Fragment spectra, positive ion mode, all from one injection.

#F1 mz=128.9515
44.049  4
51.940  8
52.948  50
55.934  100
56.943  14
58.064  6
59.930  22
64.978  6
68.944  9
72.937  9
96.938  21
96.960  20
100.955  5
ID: Reads as inorganic or metal-containing ion. Confidence 0.80.

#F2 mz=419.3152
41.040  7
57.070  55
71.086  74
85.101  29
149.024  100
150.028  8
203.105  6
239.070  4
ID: Candidate ion formulas, none certain: C26H43O4+ 0.81. The first would be C26H42O4 as [M+H]+. Under C26H43O4+: fragment formulas: 203.105 C13H15O2+, 149.024 C8H5O3+, 85.101 C6H13+, 71.086 C5H11+, 57.070 C4H9+. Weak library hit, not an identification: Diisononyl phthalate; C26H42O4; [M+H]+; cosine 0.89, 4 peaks.

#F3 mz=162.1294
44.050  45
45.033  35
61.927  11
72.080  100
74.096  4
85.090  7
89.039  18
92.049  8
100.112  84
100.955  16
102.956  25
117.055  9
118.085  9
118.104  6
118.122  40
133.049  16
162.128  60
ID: Small ions: 100.112 C6H14N+, 89.039 C7H5+, 72.080 C4H10N+, 44.050 C2H6N+. No confident formula. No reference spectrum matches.

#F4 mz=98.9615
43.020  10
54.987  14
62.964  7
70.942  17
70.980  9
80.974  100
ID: Reads as inorganic or metal-containing ion. Confidence 0.80.

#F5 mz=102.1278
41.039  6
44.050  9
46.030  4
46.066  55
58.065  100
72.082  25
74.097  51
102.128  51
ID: Precursor loses C2H4 to 74.097, C4H8 to 46.066. Peaks explained: 74.097 C4H12N+, 58.065 C3H8N+, 46.066 C2H8N+, 44.050 C2H6N+, 41.039 C3H5+. [M+H]+ of C6H15N, probably Triethylamine, CCN(CC)CC. Class: Organonitrogen compounds. Confidence 0.80.
Candidates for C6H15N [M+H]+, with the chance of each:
  Triethylamine, CCN(CC)CC (80%)
  none of these (20%)

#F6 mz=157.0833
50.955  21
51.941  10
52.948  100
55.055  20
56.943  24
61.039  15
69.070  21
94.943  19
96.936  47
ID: Reads as inorganic or metal-containing ion. Confidence 0.80.

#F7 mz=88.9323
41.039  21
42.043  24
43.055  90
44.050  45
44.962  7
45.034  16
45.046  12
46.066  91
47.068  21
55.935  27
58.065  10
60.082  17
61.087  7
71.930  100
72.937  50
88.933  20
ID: Probably not a sample metabolite as such: iron adduct ion, FeHO2+. Confidence 0.97.

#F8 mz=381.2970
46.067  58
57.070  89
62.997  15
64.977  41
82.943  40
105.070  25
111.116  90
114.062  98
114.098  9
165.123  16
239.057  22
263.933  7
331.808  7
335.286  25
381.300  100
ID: Small ions: 111.116 C8H15+, 105.070 C8H9+, 57.070 C4H9+. No confident formula. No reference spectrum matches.

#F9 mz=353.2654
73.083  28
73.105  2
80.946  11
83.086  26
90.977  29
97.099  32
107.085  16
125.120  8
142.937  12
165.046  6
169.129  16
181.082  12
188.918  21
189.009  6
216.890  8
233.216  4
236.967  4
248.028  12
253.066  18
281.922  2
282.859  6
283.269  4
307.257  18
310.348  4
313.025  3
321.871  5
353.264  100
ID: Small ions: 107.085 C8H11+, 83.086 C6H11+. No confident formula. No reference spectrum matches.

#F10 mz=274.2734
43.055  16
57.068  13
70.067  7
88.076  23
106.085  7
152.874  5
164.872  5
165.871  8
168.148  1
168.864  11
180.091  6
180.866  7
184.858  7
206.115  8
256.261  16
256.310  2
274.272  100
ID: Peaks explained: 88.076 C4H10NO+, 43.055 C3H7+. [M+H]+ of C16H35NO2; a weak lead is Lauryldiethanolamine, CCCCCCCCCCCCN(CCO)CCO or something close to it.

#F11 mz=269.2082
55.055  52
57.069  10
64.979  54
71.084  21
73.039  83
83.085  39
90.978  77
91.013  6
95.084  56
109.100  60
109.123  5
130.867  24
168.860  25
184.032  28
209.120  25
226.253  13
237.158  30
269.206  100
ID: Small ions: 57.069 C4H9+, 55.055 C4H7+. No confident formula. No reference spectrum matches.

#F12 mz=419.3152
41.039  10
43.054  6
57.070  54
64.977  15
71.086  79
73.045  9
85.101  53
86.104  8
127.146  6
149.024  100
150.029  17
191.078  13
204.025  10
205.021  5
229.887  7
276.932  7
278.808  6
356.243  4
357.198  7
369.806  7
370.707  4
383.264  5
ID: Best ion formula, uncertain: C26H43O4+. This spectrum alone may not be enough to confirm it. Confidence 0.66.

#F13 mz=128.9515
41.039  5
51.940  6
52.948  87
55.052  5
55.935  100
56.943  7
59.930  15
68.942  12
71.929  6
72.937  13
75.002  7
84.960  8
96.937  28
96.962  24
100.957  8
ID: Reads as inorganic or metal-containing ion. Confidence 0.80.

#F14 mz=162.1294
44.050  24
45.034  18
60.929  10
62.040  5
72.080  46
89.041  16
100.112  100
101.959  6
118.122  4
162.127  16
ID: Small ions: 100.112 C6H14N+, 72.080 C4H10N+, 44.050 C2H6N+. No confident formula. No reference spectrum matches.

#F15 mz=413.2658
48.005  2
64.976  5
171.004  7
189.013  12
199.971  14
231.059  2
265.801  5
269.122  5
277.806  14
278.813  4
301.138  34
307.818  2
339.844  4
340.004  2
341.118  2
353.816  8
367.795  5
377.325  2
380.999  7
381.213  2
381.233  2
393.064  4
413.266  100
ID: [M+Na]+ of C24H38O4; a weak lead is Diisooctyl phthalate, CC(C)CCCCCOC(=O)c1ccccc1C(=O)OCCCCCC(C)C or something close to it.

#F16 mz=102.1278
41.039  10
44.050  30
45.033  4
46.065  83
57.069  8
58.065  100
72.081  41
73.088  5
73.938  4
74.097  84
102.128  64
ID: Precursor loses C2H4 to 74.097, C4H8 to 46.065. Assigned ions: 74.097 C4H12N+, 58.065 C3H8N+, 46.065 C2H8N+. [M+H]+ of C6H15N, probably Triethylamine, CCN(CC)CC. Class: Organonitrogen compounds. Confidence 0.80.
Candidates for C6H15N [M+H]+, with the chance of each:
  Triethylamine, CCN(CC)CC (80%)
  none of these (20%)

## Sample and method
Species: Homo sapiens
MS platform: 6545 Q-TOF LC/MS
Study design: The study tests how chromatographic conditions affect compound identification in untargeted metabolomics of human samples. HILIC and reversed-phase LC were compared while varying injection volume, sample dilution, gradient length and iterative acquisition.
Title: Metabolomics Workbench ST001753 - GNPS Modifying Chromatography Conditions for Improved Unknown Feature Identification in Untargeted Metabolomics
